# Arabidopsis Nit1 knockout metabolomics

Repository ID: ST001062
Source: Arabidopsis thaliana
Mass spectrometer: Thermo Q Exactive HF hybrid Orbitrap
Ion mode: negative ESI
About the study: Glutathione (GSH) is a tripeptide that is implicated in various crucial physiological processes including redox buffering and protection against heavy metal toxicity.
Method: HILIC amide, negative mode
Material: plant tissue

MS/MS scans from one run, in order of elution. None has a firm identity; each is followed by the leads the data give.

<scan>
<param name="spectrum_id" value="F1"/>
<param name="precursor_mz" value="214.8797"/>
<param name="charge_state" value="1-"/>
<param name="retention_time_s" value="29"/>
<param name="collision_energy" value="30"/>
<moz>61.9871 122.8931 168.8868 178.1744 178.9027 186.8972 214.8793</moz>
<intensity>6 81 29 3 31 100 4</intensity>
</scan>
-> Likely inorganic or metal-containing ion.

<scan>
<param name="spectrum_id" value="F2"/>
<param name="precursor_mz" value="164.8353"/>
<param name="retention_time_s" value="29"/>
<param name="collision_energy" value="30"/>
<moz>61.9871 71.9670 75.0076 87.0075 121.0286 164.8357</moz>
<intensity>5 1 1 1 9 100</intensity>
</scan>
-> Formula: undetermined. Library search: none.

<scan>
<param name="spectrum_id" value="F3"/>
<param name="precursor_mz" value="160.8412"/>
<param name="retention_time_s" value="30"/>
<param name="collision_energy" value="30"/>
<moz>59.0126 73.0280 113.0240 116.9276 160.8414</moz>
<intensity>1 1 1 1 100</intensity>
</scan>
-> Likely inorganic or metal-containing ion. This scan alone may not settle the call.

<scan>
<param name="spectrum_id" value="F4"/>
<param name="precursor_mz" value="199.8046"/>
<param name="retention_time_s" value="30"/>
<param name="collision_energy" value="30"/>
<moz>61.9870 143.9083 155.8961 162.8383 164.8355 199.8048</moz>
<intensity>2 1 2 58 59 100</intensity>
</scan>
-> Likely inorganic or metal-containing ion. This scan alone may not settle the call.

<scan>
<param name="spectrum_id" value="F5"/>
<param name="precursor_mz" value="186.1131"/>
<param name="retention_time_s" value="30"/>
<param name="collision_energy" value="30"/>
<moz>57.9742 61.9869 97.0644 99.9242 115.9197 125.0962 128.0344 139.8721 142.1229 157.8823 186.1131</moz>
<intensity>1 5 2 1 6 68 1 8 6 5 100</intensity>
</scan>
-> Tentatively 9-amino-9-oxononanoic acid, NC(=O)CCCCCCCC(=O)O (C9H17NO3, [M-H]-).
Fragment ions: 125.0962: C8H13O- (CH3NO2 lost) | 142.1229: C8H16NO- (CO2 lost) | 186.1131: precursor
Chance of each structure for C9H17NO3 [M-H]-: 59% 9-amino-9-oxononanoic acid, NC(=O)CCCCCCCC(=O)O | 4% 3-(2-amino-2-oxoethyl)-5-methylhexanoic acid, CC(C)CC(CC(N)=O)CC(=O)O | 37% something else

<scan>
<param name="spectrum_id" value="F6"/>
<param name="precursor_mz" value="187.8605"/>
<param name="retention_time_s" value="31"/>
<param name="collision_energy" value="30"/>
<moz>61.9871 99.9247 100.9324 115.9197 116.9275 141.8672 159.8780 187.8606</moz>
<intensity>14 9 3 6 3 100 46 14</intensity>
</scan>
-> Likely inorganic or metal-containing ion.

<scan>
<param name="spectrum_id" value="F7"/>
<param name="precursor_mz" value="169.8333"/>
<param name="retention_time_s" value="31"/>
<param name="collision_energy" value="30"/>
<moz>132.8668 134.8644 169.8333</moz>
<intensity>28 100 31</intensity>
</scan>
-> Likely inorganic or metal-containing ion. This scan alone may not settle the call.

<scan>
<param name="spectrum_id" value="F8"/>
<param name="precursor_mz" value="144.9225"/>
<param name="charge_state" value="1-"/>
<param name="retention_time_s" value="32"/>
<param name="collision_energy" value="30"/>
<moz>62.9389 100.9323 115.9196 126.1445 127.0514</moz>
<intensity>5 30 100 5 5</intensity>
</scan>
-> Likely inorganic or metal-containing ion.

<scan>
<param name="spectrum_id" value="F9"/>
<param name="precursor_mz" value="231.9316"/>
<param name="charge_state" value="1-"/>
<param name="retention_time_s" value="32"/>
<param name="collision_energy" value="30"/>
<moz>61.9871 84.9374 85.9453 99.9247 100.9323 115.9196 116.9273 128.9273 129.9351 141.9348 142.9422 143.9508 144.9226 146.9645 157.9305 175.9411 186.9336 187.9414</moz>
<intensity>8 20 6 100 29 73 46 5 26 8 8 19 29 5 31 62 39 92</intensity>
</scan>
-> Likely inorganic or metal-containing ion.

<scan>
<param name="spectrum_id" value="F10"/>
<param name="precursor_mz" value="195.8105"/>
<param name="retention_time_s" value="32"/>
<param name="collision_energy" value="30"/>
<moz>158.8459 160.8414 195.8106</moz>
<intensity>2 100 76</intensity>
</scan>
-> Likely inorganic or metal-containing ion.

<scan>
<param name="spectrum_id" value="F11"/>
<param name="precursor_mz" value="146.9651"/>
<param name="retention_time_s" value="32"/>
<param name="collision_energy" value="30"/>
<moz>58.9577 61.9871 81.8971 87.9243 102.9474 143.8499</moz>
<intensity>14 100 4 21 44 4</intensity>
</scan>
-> Likely inorganic or metal-containing ion. The spectrum may be mixed.

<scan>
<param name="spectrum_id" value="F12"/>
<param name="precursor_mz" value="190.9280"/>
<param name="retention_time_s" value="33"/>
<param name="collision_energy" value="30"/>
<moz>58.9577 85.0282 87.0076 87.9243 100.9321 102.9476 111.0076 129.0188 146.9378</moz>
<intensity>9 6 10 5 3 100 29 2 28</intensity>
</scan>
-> Likely inorganic or metal-containing ion.

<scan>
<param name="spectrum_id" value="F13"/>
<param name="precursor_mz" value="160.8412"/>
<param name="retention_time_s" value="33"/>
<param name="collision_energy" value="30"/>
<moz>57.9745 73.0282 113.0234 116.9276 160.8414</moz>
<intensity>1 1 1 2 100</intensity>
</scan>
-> Likely inorganic or metal-containing ion.

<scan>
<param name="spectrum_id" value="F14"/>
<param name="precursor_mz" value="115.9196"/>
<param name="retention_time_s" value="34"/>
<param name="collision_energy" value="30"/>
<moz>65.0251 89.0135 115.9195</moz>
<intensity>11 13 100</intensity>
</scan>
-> Likely inorganic or metal-containing ion. This scan alone may not settle the call.

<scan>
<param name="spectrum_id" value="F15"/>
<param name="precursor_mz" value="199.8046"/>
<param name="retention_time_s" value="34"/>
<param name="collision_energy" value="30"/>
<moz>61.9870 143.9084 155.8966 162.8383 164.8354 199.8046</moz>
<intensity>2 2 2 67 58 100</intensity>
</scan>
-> Likely inorganic or metal-containing ion.
